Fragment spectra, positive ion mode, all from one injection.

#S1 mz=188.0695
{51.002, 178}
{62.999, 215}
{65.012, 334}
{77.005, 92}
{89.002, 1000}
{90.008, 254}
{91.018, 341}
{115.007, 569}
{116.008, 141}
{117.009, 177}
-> Ion formula C11H10NO2+; adduct and structure open. A better scan would help confirm this. Retention time: 100 s.

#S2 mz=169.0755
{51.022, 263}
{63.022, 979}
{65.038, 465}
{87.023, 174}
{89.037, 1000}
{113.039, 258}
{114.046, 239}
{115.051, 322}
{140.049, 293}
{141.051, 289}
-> [M+H]+ of C11H8N2; best candidate, uncertain: Norharman, c1ccc2c(c1)[nH]c1cnccc12. Retention time: 100 s.
Structure candidates for C11H8N2 [M+H]+, most likely first: Norharman, c1ccc2c(c1)[nH]c1cnccc12, p=0.53; C1=Cc2c[nH]c3cccc(c23)C=N1, p=0.04; other, p=0.43
Peak formulas, by exact mass: 140.049: C10H6N+ loss of CH3N; 113.039: C9H5+ loss of C2H4N2; 89.037: C7H5+ loss of C4H4N2; 65.038: C5H5+ loss of C6H4N2; 63.022: C5H3+ loss of C6H6N2; 51.022: C4H3+ loss of C7H6N2

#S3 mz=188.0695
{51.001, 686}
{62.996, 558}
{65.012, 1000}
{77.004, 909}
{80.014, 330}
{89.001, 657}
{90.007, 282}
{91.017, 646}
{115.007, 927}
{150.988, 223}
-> Ion formula C11H10NO2+; adduct and structure open. A better scan would help confirm this. Some main peaks are unassigned, so the spectrum may be mixed. Retention time: 101 s.

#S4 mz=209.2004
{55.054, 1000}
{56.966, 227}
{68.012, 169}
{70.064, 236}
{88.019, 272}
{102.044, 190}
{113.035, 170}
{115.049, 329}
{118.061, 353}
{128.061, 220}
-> Best ion formula, uncertain: C13H25N2+. A better scan would help confirm this. Some main peaks are unassigned, so the spectrum may be mixed. Retention time: 98 s.

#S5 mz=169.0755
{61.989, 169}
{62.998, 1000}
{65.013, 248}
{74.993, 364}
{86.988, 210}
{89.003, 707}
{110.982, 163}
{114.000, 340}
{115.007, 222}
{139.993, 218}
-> Ion formula C11H9N2+; adduct and structure open. A better scan would help confirm this. Some main peaks are unassigned, so the spectrum may be mixed. Retention time: 102 s.

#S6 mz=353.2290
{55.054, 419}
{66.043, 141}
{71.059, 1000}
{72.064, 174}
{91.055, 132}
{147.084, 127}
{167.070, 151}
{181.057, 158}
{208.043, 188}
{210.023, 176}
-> Best ion formula, uncertain: C20H33O5+. A better scan would help confirm this. Some main peaks are unassigned, so the spectrum may be mixed. Retention time: 103 s.

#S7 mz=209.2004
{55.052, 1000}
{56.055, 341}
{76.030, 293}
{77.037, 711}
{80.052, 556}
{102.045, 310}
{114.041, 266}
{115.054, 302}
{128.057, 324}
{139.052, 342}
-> Ion formula C13H25N2+; adduct and structure open. A better scan would help confirm this. Some main peaks are unassigned, so the spectrum may be mixed. Retention time: 97 s.

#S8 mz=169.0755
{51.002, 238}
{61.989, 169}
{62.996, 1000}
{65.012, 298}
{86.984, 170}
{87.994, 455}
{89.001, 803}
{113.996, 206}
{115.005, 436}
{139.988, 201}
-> Ion formula C11H9N2+; adduct and structure open. A better scan would help confirm this. Some main peaks are unassigned, so the spectrum may be mixed. Retention time: 101 s.

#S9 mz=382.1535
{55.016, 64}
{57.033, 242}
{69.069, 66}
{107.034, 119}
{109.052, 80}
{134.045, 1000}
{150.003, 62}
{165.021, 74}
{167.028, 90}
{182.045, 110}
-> [M+H]+ of C16H23N5O4S; best candidate, uncertain: CSc1nc(NCC=C(C)C)c2ncn(C3OC(CO)C(O)C3O)c2n1. Likely class: Purine nucleosides. Retention time: 102 s.
Structure candidates for C16H23N5O4S [M+H]+, most likely first: CSc1nc(NCC=C(C)C)c2ncn(C3OC(CO)C(O)C3O)c2n1, p=0.61; other, p=0.39
Peak formulas, by exact mass: 167.028: C7H7N2OS+; 69.069: C5H9+; 57.033: C3H5O+

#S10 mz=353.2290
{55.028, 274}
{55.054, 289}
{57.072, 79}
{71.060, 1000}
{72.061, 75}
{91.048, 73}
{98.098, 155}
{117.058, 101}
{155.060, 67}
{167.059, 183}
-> Best ion formula, uncertain: C20H33O5+. A better scan would help confirm this. Some main peaks are unassigned, so the spectrum may be mixed. Retention time: 103 s.

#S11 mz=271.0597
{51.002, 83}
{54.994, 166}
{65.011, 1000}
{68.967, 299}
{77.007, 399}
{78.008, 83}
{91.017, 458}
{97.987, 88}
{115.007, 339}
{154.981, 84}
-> Ion formula C15H11O5+; adduct and structure open. A better scan would help confirm this. Some main peaks are unassigned, so the spectrum may be mixed. Retention time: 104 s.

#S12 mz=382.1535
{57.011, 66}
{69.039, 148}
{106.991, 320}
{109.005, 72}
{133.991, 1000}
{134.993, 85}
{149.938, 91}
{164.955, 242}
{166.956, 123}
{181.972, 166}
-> [M+H]+ of C16H23N5O4S; best candidate, uncertain: CSc1nc(NCC=C(C)C)c2ncn(C3OC(CO)C(O)C3O)c2n1. Likely class: Purine nucleosides. A better scan would help confirm this. Retention time: 101 s.
Structure candidates for C16H23N5O4S [M+H]+, most likely first: CSc1nc(NCC=C(C)C)c2ncn(C3OC(CO)C(O)C3O)c2n1, p=0.58; other, p=0.42
Peak formulas, by exact mass: 133.991: C3H4NO3S+

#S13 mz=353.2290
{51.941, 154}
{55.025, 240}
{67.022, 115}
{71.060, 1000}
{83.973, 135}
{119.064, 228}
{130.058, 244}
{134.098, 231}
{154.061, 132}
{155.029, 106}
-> Best ion formula, uncertain: C20H33O5+. A better scan would help confirm this. Some main peaks are unassigned, so the spectrum may be mixed. Retention time: 104 s.

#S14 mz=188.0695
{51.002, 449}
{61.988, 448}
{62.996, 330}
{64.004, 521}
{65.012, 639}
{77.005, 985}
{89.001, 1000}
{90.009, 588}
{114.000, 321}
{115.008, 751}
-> Ion formula C11H10NO2+; adduct and structure open. A better scan would help confirm this. Some main peaks are unassigned, so the spectrum may be mixed. Retention time: 101 s.

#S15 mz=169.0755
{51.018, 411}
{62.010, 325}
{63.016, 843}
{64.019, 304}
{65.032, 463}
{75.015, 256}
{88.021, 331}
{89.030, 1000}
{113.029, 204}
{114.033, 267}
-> Ion formula C11H9N2+; adduct and structure open. A better scan would help confirm this. Some main peaks are unassigned, so the spectrum may be mixed. Retention time: 99 s.

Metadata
Organism: Antarctic bacteria
Acquired on: Agilent QTOF
Preparation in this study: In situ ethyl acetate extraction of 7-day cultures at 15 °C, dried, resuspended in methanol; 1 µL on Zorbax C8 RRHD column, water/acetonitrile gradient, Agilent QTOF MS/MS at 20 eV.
Medium: IMA
Treatment: lipopolysaccharide (LPS)
Title: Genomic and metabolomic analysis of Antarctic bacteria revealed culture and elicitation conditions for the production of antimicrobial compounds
Keywords: Metabolome, Antarctic, Bacteria
Accession: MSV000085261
